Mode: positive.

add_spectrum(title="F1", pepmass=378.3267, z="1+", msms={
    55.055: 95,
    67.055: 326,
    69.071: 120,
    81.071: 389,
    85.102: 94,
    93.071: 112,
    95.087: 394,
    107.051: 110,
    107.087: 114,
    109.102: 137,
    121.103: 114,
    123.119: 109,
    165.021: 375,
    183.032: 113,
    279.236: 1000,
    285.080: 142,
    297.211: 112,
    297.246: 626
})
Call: By mass alone: 109.102 C8H13+, 107.087 C8H11+, 95.087 C7H11+, 93.071 C7H9+, 81.071 C6H9+, 69.071 C5H9+, 67.055 C5H7+, 55.055 C4H7+. Eluted at 353 s.

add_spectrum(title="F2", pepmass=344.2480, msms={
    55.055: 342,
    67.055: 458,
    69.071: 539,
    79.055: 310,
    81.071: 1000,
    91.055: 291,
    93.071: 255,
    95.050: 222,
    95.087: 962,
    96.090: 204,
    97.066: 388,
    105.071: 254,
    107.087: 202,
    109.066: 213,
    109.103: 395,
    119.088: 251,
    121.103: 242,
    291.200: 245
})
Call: By mass alone: 97.066 C6H9O+, 95.087 C7H11+, 91.055 C7H7+, 81.071 C6H9+, 79.055 C6H7+, 69.071 C5H9+, 67.055 C5H7+, 55.055 C4H7+. Possible markers: 91.055 (benzyl or tropylium). Eluted at 352 s.

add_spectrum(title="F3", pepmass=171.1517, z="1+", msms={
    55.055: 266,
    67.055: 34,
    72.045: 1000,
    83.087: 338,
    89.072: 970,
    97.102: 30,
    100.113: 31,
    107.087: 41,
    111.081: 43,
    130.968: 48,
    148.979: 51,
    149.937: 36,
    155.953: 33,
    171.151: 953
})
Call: By mass alone: 89.072 C3H9N2O+, 83.087 C6H11+, 72.045 C3H6NO+, 55.055 C4H7+. Eluted at 346 s.

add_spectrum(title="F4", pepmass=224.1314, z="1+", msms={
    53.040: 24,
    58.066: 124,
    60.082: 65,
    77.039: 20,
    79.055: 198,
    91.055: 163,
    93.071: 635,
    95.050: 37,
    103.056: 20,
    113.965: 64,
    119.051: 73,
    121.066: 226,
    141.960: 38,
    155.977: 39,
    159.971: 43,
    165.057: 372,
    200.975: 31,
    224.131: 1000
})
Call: Losses from the precursor: C3H9N to 165.057. By mass alone: 95.050 C6H7O+, 60.082 C3H10N+, 58.066 C3H8N+. Eluted at 346 s.

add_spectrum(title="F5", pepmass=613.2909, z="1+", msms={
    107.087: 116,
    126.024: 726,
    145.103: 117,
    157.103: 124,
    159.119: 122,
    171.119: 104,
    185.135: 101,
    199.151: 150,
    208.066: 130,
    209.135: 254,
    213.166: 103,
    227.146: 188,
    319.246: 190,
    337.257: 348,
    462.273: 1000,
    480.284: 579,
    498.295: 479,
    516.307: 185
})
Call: Not annotated. Eluted at 351 s.

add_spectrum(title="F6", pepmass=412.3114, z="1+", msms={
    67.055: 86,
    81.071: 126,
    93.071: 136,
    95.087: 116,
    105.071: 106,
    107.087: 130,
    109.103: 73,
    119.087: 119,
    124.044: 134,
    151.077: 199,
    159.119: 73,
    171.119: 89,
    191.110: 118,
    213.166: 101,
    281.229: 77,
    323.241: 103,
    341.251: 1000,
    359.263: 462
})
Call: By mass alone: 109.103 C8H13+, 95.087 C7H11+, 93.071 C7H9+, 81.071 C6H9+, 67.055 C5H7+. Eluted at 353 s.

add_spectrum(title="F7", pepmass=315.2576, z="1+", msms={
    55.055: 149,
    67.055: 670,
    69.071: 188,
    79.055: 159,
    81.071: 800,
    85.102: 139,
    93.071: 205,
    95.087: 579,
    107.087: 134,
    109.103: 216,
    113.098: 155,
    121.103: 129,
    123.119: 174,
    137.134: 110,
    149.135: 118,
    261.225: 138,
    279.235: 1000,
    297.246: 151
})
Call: Losses from the precursor: H2O to 297.246, 2 H2O to 279.235, 3 H2O to 261.225. By mass alone: 95.087 C7H11+, 93.071 C7H9+, 85.102 C6H13+, 81.071 C6H9+, 79.055 C6H7+, 69.071 C5H9+, 67.055 C5H7+, 55.055 C4H7+. Eluted at 353 s.

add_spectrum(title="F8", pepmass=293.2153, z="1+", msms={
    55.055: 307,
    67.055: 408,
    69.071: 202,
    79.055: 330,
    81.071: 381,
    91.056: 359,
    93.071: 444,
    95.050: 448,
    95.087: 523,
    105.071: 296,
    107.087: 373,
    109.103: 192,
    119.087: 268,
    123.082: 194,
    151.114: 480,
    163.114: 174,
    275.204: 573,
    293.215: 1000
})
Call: Losses from the precursor: H2O to 275.204. By mass alone: 93.071 C7H9+, 91.056 C7H7+, 81.071 C6H9+, 79.055 C6H7+, 69.071 C5H9+, 67.055 C5H7+, 55.055 C4H7+. Possible markers: 91.056 (benzyl or tropylium). Eluted at 347 s.

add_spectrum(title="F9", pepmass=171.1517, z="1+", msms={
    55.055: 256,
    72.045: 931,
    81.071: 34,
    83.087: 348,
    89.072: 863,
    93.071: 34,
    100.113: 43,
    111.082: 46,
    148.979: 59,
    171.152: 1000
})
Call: By mass alone: 89.072 C3H9N2O+, 83.087 C6H11+, 72.045 C3H6NO+, 55.055 C4H7+. Eluted at 350 s.

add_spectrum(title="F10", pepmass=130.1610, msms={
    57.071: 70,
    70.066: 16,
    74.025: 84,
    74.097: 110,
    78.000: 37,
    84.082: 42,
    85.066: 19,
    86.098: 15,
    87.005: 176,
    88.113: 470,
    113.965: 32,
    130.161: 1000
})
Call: Losses from the precursor: C3H6 to 88.113, C4H8 to 74.097. By mass alone: 88.113 C5H14N+, 74.097 C4H12N+, 57.071 C4H9+. Eluted at 349 s.

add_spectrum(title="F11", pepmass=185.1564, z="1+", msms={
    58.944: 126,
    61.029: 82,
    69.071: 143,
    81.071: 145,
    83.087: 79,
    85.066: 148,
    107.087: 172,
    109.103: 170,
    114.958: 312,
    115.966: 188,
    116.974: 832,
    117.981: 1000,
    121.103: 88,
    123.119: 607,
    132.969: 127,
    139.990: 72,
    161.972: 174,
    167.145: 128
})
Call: Losses from the precursor: H2O to 167.145. By mass alone: 85.066 C5H9O+, 83.087 C6H11+, 81.071 C6H9+, 69.071 C5H9+, 61.029 C2H5O2+. Eluted at 349 s.

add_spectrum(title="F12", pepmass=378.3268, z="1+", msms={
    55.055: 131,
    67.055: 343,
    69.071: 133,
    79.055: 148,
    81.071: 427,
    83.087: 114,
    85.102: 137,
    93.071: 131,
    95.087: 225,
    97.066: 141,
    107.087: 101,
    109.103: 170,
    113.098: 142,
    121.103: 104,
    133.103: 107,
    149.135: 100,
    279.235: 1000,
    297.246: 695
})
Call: By mass alone: 97.066 C6H9O+, 95.087 C7H11+, 85.102 C6H13+, 81.071 C6H9+, 79.055 C6H7+, 69.071 C5H9+, 67.055 C5H7+, 55.055 C4H7+. Eluted at 346 s.

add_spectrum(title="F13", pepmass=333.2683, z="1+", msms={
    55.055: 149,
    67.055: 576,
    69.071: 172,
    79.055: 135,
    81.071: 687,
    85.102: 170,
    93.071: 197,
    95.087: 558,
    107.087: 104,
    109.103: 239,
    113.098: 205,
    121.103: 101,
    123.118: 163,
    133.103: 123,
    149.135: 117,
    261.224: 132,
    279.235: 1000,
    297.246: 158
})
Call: Losses from the precursor: 2 H2O to 297.246, 3 H2O to 279.235. By mass alone: 95.087 C7H11+, 93.071 C7H9+, 85.102 C6H13+, 81.071 C6H9+, 79.055 C6H7+, 69.071 C5H9+, 67.055 C5H7+, 55.055 C4H7+. Eluted at 351 s.

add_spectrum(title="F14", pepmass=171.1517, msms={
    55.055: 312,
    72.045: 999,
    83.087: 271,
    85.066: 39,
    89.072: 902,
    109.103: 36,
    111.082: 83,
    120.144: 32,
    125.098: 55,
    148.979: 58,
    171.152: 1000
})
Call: By mass alone: 89.072 C3H9N2O+, 83.087 C6H11+, 72.045 C3H6NO+, 55.055 C4H7+. Eluted at 354 s.

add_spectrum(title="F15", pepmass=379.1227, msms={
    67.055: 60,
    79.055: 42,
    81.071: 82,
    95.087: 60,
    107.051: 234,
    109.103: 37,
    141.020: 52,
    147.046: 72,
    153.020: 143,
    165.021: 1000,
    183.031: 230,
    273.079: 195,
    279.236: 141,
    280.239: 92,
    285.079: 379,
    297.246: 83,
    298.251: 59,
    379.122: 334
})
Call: Ranked ion formulas (unconfirmed): C22H20ClN2O2+, score 0.13. By mass alone: 81.071 C6H9+, 67.055 C5H7+. Eluted at 349 s.

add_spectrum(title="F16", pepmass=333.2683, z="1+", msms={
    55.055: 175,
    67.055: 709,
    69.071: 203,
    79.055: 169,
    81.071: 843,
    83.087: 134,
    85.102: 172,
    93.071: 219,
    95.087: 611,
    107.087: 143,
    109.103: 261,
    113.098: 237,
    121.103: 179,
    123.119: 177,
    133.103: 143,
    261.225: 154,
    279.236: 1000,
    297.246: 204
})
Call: Losses from the precursor: 2 H2O to 297.246, 3 H2O to 279.236. By mass alone: 95.087 C7H11+, 93.071 C7H9+, 85.102 C6H13+, 81.071 C6H9+, 79.055 C6H7+, 69.071 C5H9+, 67.055 C5H7+, 55.055 C4H7+. Eluted at 347 s.

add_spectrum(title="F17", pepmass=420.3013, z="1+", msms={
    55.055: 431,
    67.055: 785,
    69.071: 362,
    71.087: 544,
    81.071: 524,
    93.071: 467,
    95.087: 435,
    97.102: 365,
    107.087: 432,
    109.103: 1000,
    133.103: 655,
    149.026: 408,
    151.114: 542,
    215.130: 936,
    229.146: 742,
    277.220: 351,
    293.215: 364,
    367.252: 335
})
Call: By mass alone: 107.087 C8H11+, 97.102 C7H13+, 95.087 C7H11+, 93.071 C7H9+, 81.071 C6H9+, 71.087 C5H11+, 67.055 C5H7+, 55.055 C4H7+. Eluted at 347 s.

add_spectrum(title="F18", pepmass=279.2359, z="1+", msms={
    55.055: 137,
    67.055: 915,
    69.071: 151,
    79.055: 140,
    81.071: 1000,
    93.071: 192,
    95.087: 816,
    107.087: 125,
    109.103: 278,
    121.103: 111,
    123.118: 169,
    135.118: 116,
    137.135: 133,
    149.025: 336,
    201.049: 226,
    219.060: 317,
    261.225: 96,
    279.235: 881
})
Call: By mass alone: 79.055 C6H7+, 69.071 C5H9+, 67.055 C5H7+, 55.055 C4H7+. Eluted at 352 s.

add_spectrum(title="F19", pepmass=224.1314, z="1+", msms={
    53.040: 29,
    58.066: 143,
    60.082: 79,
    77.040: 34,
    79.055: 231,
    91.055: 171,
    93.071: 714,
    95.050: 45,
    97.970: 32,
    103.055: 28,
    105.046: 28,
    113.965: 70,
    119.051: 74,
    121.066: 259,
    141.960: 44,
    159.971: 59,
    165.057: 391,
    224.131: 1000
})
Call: Losses from the precursor: C3H9N to 165.057. By mass alone: 60.082 C3H10N+, 58.066 C3H8N+. Eluted at 350 s.

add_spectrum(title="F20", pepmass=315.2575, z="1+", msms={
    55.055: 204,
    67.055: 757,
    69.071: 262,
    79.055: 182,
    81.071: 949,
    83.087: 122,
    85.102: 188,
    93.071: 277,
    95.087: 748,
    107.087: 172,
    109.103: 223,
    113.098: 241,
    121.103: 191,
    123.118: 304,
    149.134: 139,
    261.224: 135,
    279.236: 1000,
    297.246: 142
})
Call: Losses from the precursor: H2O to 297.246, 2 H2O to 279.236, 3 H2O to 261.224. By mass alone: 95.087 C7H11+, 93.071 C7H9+, 85.102 C6H13+, 81.071 C6H9+, 79.055 C6H7+, 69.071 C5H9+, 67.055 C5H7+, 55.055 C4H7+. Eluted at 349 s.

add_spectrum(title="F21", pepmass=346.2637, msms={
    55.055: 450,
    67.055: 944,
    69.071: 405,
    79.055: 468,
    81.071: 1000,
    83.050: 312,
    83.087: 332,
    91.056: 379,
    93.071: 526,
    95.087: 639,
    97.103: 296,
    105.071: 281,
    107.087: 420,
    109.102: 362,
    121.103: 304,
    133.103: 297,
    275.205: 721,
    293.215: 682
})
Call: By mass alone: 107.087 C8H11+, 95.087 C7H11+, 93.071 C7H9+, 81.071 C6H9+, 79.055 C6H7+, 69.071 C5H9+, 67.055 C5H7+, 55.055 C4H7+. Eluted at 346 s.

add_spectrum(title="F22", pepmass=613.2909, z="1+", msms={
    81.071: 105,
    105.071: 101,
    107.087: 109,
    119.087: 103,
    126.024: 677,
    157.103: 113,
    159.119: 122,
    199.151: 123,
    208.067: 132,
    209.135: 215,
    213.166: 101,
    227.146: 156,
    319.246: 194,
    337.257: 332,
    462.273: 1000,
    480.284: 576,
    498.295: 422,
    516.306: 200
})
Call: By mass alone: 107.087 C8H11+, 81.071 C6H9+. Eluted at 347 s.

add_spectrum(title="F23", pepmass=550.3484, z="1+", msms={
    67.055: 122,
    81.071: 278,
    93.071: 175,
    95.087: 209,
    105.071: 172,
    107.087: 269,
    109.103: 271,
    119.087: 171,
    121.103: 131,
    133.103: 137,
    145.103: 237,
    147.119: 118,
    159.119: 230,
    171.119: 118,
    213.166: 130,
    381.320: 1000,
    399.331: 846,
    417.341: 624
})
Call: By mass alone: 119.087 C9H11+, 95.087 C7H11+, 93.071 C7H9+, 81.071 C6H9+, 67.055 C5H7+. Eluted at 353 s.

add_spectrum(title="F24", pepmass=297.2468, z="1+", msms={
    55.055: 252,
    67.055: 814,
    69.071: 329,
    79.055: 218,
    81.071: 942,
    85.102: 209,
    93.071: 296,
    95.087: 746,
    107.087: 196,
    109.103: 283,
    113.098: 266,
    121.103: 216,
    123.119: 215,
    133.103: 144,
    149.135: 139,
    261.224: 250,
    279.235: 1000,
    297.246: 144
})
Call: Losses from the precursor: H2O to 279.235, 2 H2O to 261.224. By mass alone: 95.087 C7H11+, 93.071 C7H9+, 85.102 C6H13+, 81.071 C6H9+, 79.055 C6H7+, 69.071 C5H9+, 67.055 C5H7+, 55.055 C4H7+. Eluted at 352 s.

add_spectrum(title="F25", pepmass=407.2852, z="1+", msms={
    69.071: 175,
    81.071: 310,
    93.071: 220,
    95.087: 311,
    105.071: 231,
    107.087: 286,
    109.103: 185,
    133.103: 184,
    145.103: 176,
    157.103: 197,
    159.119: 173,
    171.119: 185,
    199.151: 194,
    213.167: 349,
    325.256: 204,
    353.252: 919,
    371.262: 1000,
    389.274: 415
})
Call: Losses from the precursor: H2O to 389.274, 2 H2O to 371.262, 3 H2O to 353.252. By mass alone: 109.103 C8H13+, 105.071 C8H9+, 95.087 C7H11+, 93.071 C7H9+, 81.071 C6H9+, 69.071 C5H9+. Eluted at 353 s.

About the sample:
Source: Mus musculus
Mass spectrometer: Q Exactive
Study: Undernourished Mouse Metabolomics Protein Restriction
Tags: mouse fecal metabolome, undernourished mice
